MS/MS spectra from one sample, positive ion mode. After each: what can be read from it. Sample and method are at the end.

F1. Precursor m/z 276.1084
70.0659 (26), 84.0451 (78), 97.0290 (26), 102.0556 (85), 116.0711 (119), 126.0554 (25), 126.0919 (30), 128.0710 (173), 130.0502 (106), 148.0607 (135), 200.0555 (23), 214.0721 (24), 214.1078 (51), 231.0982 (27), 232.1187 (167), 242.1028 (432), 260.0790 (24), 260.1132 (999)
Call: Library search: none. Candidate ion formulas, none certain: C11H18NO7+ (90% of fragment height). Precursor loses CO2 to 232.1187, C6H10O4 to 130.0502. By mass alone: 130.0502 C5H8NO3+, 128.0710 C6H10NO2+, 116.0711 C5H10NO2+, 102.0556 C4H8NO2+, 84.0451 C4H6NO+. It comes off at 107 s.

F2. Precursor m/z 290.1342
70.0658 (31, C4H8N+), 83.0499 (36, C5H7O+), 97.0291 (29, C5H5O2+), 111.0447 (358, C6H7O2+), 115.0872 (49, C5H11N2O+), 128.0345 (55, C5H6NO3+), 128.0709 (38, C6H10NO2+), 130.0504 (24, C5H8NO3+), 143.0818 (24, C6H11N2O2+), 146.0815 (36, C6H12NO3+), 148.0608 (52, C5H10NO4+), 162.0768 (41, C6H12NO4+), 200.0559 (22, C8H10NO5+ (loss of C3H10N2O)), 204.0981 (23, C7H14N3O4+ (loss of C4H6O2)), 244.1309 (41, C10H18N3O4+ (loss of CH2O2)), 254.1048 (31), 272.1138 (266), 290.1342 (999, C11H20N3O6+ (precursor))
Call: Ion formula probably C11H20N3O6+. It comes off at 128 s.

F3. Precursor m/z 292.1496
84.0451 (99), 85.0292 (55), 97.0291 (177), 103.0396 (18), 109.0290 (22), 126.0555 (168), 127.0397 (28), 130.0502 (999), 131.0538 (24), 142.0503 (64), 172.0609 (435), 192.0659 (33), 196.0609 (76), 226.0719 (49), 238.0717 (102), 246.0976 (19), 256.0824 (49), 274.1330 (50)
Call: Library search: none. No formula scored well. By mass alone: 142.0503 C6H8NO3+, 130.0502 C5H8NO3+, 126.0555 C6H8NO2+, 97.0291 C5H5O2+, 85.0292 C4H5O2+, 84.0451 C4H6NO+. It comes off at 130 s.

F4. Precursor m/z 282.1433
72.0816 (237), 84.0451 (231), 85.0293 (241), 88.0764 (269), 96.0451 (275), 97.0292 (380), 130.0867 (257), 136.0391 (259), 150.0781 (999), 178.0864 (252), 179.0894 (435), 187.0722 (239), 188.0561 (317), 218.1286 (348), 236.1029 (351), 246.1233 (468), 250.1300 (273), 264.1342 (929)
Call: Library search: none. No formula scored well. Precursor loses H2O to 264.1342, 2 H2O to 246.1233, C2H6O to 236.1029, CH2O2 + H2O to 218.1286. By mass alone: 150.0781 C6H8N5+, 130.0867 C6H12NO2+, 97.0292 C5H5O2+, 96.0451 C5H6NO+, 88.0764 C4H10NO+, 85.0293 C4H5O2+, 84.0451 C4H6NO+, 72.0816 C4H10N+. It comes off at 157 s.

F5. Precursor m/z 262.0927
69.0343 (260, C4H5O+), 70.0657 (294, C4H8N+), 72.0815 (234, C4H10N+), 84.0451 (515, C4H6NO+), 85.0291 (390, C4H5O2+), 97.0291 (615, C5H5O2+), 100.0765 (427, C5H10NO+), 126.0557 (450, C6H8NO2+), 130.0502 (512, C5H8NO3+), 130.0865 (332, C6H12NO2+), 146.0816 (740, C6H12NO3+), 153.0746 (296), 158.0822 (267, C7H12NO3+), 168.0652 (349, C8H10NO3+ (loss of C2H6O4)), 216.9931 (299), 217.0934 (519), 217.1268 (999), 245.1230 (655)
Call: Ion formula probably C10H16NO7+. A better scan would help confirm this. It comes off at 186 s.

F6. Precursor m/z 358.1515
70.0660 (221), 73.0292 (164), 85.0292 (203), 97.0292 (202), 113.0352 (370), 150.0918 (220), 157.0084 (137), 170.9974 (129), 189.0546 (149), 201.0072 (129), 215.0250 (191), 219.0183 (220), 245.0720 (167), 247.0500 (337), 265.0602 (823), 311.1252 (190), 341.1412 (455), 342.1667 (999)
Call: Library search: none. No formula scored well. By mass alone: 150.0918 C9H12NO+, 113.0352 C4H5N2O2+, 97.0292 C5H5O2+, 85.0292 C4H5O2+, 73.0292 C3H5O2+. It comes off at 204 s.

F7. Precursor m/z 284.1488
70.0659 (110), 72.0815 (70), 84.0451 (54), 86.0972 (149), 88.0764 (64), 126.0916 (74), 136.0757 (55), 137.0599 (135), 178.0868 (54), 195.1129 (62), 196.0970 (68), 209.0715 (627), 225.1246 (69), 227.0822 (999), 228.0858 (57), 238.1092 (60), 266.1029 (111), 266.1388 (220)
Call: Ion formula probably C14H22NO5+. This ion alone may not settle the call. Some main peaks are unassigned, so the spectrum may be mixed. It comes off at 428 s.

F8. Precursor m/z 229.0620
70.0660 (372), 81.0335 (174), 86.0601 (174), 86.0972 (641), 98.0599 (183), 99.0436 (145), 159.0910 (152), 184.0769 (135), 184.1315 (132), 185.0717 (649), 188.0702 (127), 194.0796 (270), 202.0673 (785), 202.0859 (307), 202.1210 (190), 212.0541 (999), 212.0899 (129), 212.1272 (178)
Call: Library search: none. No formula scored well. By mass alone: 81.0335 C5H5O+. It comes off at 568 s.

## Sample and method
Source given for the study: cereal vinegar sediment (food)
Mass spectrometer: Q Exactive HF-X
Sample: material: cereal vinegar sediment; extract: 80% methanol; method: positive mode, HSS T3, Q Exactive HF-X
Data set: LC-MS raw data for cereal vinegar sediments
Tags: cereal vinegar sediment, LC-MS
